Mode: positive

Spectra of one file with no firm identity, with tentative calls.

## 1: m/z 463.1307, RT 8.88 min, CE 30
strong (>30%): 91.0580 167.0554 223.0637 225.0429 299.0617
medium (5-30%): 73.0473 76.0508 77.9018 104.0772 148.1303 184.9638 203.0402 209.1997 209.2028 209.2088 213.9653 227.0217 283.0310 285.0096 297.0822 355.0694 371.0999
Result: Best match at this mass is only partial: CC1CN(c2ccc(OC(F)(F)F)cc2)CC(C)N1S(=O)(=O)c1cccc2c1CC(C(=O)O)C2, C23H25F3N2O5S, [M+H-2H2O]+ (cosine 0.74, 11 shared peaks). Formula: undetermined.

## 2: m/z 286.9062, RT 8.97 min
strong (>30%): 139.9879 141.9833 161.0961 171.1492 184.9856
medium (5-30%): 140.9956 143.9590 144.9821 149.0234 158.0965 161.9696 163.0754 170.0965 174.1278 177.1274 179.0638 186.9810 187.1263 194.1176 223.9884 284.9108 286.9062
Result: Reads as inorganic or metal-containing ion. A better scan would help confirm this. Estimated probability 0.78.

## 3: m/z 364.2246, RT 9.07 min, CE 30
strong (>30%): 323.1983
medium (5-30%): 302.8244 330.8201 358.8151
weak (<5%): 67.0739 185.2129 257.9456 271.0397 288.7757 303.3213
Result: Tentative composition C20H26N7+. Estimated probability 0.66.
Peak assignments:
323.1983 C18H23N6+ loss of C2H3N

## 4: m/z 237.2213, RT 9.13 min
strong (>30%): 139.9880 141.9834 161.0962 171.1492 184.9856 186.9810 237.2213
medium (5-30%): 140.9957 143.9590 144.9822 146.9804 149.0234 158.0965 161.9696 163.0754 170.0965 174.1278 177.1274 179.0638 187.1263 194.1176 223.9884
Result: Composition C16H29O+; not identified further. A better scan would help confirm this. Much of the strong signal is not assigned to this ion.

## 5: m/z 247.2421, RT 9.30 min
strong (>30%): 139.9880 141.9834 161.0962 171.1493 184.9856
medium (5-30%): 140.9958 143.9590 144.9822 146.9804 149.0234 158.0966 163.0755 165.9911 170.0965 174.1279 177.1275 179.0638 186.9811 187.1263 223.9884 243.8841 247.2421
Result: Composition C18H31+; not identified further. A better scan would help confirm this. Much of the strong signal is not assigned to this ion.

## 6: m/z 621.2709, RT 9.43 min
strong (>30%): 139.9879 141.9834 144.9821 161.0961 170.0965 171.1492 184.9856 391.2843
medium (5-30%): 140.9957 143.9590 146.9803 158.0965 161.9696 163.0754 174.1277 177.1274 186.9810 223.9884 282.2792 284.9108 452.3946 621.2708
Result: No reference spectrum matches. Formula: undetermined. Low-mass fragments fit 170.0965 C12H12N+, 158.0965 C11H12N+.

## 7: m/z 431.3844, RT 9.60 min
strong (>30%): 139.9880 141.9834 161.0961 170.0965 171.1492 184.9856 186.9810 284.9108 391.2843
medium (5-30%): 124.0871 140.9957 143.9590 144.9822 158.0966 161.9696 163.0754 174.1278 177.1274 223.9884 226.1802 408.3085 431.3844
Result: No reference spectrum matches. Formula: undetermined. Low-mass fragments fit 170.0965 C12H12N+, 158.0966 C11H12N+, 124.0871 C6H10N3+.

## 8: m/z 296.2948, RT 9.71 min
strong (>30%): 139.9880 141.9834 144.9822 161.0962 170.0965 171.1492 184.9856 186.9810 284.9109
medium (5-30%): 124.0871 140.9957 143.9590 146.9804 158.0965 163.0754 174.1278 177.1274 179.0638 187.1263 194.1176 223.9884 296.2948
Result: Composition C19H38NO+; not identified further. A better scan would help confirm this. Much of the strong signal is not assigned to this ion.

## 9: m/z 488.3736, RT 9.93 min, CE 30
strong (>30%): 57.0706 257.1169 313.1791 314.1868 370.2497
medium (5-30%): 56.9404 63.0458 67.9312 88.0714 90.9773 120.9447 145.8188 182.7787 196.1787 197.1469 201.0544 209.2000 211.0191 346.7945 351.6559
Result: Likely formula C30H46O4 ([M+NH4]+, ion C30H50NO4+). Much of the strong signal is not assigned to this ion.

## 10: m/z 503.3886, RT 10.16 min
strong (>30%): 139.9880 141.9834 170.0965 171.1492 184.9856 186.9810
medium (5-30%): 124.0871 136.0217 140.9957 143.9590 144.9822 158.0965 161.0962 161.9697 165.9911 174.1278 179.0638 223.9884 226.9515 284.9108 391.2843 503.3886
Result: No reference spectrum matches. Formula: undetermined. Low-mass fragments fit 174.1278 C12H16N+, 170.0965 C12H12N+, 161.0962 C11H13O+, 158.0965 C11H12N+, 124.0871 C6H10N3+.

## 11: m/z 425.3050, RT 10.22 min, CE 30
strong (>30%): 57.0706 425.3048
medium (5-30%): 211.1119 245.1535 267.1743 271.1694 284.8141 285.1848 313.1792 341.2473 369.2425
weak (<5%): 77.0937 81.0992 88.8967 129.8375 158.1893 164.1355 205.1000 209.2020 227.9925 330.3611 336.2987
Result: Tentative composition C28H41O3+.

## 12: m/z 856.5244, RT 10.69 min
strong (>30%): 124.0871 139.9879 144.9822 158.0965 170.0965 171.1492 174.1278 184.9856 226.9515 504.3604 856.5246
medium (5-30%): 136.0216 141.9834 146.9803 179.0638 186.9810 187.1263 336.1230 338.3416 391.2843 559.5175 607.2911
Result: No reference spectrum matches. Formula: undetermined. Low-mass fragments fit 170.0965 C12H12N+, 158.0965 C11H12N+, 124.0871 C6H10N3+.

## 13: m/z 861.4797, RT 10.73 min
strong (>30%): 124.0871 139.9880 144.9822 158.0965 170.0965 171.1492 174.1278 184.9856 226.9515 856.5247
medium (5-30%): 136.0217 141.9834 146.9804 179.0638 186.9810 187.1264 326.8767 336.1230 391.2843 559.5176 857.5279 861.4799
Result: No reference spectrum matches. Formula: undetermined. Low-mass fragments fit 170.0965 C12H12N+, 158.0965 C11H12N+, 124.0871 C6H10N3+.

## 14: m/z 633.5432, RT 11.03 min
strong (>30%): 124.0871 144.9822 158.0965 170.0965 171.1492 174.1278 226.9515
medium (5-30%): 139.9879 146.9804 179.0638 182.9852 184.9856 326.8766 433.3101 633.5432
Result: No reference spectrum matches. Formula: undetermined. Low-mass fragments fit 170.0965 C12H12N+, 158.0965 C11H12N+, 124.0871 C6H10N3+.

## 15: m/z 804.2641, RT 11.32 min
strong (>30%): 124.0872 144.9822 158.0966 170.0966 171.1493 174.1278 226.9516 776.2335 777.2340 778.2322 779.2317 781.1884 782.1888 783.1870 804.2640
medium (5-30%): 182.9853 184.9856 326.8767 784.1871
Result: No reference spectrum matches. Formula: undetermined. Losses from the precursor: C2H4 to 776.2335. Low-mass fragments fit 174.1278 C12H16N+, 170.0966 C12H12N+, 158.0966 C11H12N+, 124.0872 C6H10N3+.

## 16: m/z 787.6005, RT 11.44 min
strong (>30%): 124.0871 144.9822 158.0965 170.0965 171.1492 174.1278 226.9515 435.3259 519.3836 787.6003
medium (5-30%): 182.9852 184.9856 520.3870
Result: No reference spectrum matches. Formula: undetermined. Low-mass fragments fit 170.0965 C12H12N+, 158.0965 C11H12N+, 124.0871 C6H10N3+.

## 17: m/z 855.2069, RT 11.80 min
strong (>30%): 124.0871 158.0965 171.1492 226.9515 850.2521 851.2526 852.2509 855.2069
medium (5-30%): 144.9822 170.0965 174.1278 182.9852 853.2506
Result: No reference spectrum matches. Formula: undetermined. Low-mass fragments fit 170.0965 C12H12N+, 158.0965 C11H12N+, 124.0871 C6H10N3+.
